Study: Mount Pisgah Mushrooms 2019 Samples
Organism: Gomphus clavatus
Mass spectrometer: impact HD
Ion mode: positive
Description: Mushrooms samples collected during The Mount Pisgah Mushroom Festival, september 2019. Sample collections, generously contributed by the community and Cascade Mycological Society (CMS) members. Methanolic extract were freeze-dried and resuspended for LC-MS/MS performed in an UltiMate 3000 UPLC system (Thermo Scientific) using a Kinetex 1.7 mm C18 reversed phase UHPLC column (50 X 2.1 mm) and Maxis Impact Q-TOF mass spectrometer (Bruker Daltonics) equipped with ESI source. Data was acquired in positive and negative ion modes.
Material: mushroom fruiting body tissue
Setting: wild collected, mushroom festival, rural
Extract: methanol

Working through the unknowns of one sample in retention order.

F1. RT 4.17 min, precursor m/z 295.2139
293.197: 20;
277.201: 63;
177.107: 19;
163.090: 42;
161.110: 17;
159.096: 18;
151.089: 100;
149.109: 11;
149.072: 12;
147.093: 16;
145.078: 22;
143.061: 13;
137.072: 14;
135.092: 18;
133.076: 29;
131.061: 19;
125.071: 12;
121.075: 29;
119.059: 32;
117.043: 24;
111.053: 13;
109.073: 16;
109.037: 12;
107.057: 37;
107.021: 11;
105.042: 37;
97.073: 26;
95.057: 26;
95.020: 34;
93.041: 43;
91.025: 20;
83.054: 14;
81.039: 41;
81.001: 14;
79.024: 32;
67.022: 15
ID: Small ions: 135.092 C8H11N2+, 133.076 C8H9N2+, 125.071 C6H9N2O+, 121.075 C7H9N2+.

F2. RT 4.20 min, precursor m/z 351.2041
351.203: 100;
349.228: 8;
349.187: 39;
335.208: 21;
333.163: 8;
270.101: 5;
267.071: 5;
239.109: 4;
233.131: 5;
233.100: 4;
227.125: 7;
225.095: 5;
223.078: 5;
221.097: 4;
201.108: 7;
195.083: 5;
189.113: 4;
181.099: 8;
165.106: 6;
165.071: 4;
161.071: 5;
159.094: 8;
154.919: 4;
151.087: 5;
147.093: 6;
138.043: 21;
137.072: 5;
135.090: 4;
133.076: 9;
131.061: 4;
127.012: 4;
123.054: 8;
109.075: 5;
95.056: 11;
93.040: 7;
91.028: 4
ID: Small ions: 133.076 C8H9N2+, 131.061 C8H7N2+.

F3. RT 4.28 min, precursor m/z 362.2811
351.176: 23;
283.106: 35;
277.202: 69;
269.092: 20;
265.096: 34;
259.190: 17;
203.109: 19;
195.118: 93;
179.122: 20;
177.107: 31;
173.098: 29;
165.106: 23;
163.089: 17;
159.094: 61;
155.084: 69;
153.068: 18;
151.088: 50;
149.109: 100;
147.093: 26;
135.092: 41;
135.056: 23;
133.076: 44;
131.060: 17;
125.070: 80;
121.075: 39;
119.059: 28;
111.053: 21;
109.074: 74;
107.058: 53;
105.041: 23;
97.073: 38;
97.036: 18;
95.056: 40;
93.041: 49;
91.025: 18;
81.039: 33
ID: Small ions: 133.076 C8H9N2+, 131.060 C8H7N2+.

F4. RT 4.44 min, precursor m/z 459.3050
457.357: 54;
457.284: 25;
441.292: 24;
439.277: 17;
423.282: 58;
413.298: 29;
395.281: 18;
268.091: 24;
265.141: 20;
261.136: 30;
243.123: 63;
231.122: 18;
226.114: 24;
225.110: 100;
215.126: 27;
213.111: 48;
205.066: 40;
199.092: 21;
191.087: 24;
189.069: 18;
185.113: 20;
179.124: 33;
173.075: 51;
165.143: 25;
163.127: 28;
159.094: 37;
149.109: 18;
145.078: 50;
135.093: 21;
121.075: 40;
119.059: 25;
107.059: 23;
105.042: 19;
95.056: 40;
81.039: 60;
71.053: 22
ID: Precursor loses H2O to 441.292, 2 H2O to 423.282, CH2O2 to 413.298.

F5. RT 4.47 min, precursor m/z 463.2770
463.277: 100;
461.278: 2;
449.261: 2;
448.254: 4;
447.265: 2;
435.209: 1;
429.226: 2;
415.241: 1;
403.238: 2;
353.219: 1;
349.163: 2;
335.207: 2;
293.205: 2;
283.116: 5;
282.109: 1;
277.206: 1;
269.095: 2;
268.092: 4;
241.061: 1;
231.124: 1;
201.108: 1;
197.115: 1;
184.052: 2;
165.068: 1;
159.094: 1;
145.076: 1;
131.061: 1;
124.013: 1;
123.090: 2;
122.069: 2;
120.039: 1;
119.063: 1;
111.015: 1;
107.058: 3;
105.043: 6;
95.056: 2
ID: Small ions: 145.076 C9H9N2+, 131.061 C8H7N2+.

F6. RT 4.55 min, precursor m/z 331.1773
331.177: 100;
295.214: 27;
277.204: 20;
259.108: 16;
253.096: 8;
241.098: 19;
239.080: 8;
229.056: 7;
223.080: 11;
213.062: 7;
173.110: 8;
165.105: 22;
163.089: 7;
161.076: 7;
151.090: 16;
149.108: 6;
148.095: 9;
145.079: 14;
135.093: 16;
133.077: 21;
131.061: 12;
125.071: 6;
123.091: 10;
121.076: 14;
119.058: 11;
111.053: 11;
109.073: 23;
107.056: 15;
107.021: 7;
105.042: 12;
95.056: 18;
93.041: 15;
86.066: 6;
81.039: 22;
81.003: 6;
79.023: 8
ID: Small ions: 131.061 C8H7N2+, 125.071 C6H9N2O+, 123.091 C7H11N2+, 121.076 C7H9N2+.

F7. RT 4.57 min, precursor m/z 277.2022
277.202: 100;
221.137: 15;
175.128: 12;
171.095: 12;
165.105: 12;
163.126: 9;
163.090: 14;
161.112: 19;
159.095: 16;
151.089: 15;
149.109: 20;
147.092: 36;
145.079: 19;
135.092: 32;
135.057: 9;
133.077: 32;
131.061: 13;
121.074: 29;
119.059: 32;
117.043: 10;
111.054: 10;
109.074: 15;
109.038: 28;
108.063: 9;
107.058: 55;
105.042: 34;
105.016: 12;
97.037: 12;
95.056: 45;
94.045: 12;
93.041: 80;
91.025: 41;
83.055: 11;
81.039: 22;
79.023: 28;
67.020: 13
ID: Small ions: 135.092 C8H11N2+, 111.054 C5H7N2O+.

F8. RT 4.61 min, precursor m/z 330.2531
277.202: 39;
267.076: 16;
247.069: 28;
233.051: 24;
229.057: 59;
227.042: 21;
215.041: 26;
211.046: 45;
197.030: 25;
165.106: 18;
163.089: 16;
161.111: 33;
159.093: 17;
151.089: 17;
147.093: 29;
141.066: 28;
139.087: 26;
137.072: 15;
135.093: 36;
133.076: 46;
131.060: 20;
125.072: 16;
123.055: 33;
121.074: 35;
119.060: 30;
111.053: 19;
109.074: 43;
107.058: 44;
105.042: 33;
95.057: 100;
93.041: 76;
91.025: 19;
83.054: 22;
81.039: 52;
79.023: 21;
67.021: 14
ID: Small ions: 139.087 C7H11N2O+, 133.076 C8H9N2+, 131.060 C8H7N2+, 119.060 C7H7N2+.

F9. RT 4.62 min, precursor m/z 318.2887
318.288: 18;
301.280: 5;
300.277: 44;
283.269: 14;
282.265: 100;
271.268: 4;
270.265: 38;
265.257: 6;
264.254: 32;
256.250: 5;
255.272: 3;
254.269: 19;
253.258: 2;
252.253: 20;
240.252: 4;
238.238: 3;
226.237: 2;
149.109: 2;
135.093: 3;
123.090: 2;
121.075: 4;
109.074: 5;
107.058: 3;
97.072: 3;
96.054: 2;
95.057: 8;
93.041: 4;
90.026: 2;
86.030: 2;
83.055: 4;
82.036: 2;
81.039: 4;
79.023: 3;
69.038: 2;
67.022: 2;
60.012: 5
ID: Precursor loses H2O to 300.277.

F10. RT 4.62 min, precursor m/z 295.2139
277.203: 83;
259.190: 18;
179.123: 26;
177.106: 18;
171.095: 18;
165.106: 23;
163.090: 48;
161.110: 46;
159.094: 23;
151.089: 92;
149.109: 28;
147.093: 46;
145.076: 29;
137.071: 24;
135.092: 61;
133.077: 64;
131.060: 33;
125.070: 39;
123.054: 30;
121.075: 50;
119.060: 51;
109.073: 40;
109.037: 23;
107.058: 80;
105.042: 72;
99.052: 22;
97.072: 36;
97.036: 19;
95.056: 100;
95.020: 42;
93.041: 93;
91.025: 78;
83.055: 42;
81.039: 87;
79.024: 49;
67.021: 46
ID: Precursor loses H2O to 277.203. Small ions: 145.076 C9H9N2+, 137.071 C7H9N2O+, 135.092 C8H11N2+, 131.060 C8H7N2+, 121.075 C7H9N2+, 119.060 C7H7N2+.

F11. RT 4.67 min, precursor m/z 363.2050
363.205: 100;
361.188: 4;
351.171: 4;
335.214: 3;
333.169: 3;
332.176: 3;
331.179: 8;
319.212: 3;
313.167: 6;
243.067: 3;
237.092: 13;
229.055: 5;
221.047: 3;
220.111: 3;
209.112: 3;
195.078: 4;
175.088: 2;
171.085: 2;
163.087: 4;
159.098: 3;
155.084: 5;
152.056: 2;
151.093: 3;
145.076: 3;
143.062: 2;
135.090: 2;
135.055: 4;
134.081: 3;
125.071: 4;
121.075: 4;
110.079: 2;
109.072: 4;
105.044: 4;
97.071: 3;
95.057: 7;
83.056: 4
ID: Precursor loses CH4O to 331.179. Small ions: 145.076 C9H9N2+, 134.081 C5H12NO3+, 105.044 C6H5N2+.

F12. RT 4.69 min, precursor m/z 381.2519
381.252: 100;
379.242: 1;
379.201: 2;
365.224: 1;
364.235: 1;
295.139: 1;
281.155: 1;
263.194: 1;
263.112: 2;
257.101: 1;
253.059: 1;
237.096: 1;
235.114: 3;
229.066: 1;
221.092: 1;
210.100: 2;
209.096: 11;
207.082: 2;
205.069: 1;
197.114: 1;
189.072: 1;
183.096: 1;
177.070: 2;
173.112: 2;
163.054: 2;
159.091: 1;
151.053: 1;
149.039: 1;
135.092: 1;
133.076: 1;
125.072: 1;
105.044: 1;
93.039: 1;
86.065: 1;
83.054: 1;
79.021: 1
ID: Small ions: 159.091 C10H11N2+, 135.092 C8H11N2+, 133.076 C8H9N2+, 125.072 C6H9N2O+.

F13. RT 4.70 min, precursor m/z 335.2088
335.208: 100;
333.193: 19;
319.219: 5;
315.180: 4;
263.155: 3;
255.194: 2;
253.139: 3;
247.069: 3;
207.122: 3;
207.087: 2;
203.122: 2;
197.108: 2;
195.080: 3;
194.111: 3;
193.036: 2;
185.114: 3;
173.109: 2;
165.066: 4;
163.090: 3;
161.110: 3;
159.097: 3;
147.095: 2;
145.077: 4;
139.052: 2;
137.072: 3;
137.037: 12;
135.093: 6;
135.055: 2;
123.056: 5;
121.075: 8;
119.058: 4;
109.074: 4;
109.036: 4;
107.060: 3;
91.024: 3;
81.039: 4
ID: Small ions: 107.060 C6H7N2+.

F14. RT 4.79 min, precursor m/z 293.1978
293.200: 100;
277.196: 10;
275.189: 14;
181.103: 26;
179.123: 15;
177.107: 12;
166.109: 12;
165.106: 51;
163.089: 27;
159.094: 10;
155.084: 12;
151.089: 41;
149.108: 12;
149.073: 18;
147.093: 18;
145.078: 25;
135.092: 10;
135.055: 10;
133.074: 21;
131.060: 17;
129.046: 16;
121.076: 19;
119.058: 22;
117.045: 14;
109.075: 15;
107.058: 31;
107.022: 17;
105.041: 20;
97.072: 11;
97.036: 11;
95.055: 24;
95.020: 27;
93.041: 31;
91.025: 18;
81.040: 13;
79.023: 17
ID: Small ions: 131.060 C8H7N2+, 121.076 C7H9N2+, 117.045 C7H5N2+.

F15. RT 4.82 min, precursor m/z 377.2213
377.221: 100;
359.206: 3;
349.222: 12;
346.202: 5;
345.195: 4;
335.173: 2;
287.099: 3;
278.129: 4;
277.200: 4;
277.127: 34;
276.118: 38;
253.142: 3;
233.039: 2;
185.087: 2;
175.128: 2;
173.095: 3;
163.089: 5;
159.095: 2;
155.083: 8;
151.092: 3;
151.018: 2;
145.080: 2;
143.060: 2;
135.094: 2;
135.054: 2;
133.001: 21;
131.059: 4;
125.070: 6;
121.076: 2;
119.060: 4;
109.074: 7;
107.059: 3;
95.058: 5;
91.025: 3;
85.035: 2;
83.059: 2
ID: Precursor loses CH4O to 345.195. Small ions: 143.060 C9H7N2+, 121.076 C7H9N2+, 119.060 C7H7N2+.

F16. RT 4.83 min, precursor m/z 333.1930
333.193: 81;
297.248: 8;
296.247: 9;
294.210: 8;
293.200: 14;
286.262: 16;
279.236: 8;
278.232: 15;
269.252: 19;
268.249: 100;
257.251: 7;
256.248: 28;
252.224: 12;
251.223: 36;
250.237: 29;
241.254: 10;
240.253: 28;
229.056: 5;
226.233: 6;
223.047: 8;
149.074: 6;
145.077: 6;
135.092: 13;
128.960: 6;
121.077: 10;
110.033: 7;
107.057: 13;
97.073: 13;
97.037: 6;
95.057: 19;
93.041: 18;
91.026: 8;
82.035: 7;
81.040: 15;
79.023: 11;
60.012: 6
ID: Ion formula probably C17H25N4O3+. A better scan would help confirm this. Some main peaks are unassigned, so the spectrum may be mixed.
